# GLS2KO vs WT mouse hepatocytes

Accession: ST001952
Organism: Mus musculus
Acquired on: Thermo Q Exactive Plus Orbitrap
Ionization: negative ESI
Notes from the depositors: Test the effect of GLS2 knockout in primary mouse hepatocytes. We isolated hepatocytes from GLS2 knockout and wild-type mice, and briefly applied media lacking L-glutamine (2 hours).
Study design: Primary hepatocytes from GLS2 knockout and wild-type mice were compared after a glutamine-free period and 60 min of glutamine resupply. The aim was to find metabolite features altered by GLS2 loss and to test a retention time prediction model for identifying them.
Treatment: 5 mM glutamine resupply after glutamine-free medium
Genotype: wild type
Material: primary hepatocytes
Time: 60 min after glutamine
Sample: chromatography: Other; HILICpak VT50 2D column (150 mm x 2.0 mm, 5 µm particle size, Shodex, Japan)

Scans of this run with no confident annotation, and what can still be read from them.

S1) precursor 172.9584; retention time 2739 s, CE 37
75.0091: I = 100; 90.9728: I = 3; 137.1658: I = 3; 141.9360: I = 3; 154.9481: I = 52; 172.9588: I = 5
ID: Precursor loses H2O to 154.9481. The spectrum may be mixed.

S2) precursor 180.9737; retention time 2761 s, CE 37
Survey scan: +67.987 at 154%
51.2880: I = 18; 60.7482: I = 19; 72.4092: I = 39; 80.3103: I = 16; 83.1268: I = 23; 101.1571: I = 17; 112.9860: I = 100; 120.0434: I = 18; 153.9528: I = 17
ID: Reads as inorganic or metal-containing ion. This scan alone may not settle the call.

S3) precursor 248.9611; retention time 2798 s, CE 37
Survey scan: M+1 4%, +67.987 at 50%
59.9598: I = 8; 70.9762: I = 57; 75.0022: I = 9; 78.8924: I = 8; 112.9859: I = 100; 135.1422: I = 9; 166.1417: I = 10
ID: Reads as inorganic or metal-containing ion.

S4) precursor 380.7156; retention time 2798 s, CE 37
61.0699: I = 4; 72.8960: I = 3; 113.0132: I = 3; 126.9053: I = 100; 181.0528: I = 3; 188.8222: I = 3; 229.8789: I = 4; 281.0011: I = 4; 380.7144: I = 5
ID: Reads as inorganic or metal-containing ion.

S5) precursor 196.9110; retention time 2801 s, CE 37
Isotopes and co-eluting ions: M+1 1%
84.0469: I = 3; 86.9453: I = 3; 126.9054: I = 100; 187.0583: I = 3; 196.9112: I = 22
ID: Reads as inorganic or metal-containing ion.

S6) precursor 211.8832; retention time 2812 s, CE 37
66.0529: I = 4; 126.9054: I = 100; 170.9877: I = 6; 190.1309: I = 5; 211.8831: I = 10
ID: Reads as inorganic or metal-containing ion.

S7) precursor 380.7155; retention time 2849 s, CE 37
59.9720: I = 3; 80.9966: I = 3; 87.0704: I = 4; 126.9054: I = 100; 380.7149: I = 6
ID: Reads as inorganic or metal-containing ion.

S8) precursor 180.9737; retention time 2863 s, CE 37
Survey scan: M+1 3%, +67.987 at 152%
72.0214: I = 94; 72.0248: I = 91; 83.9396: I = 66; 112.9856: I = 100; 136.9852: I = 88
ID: Ion formula probably C3HF3NaO4-. This ion alone may not settle the call. Much of the strong signal is not assigned to this ion.
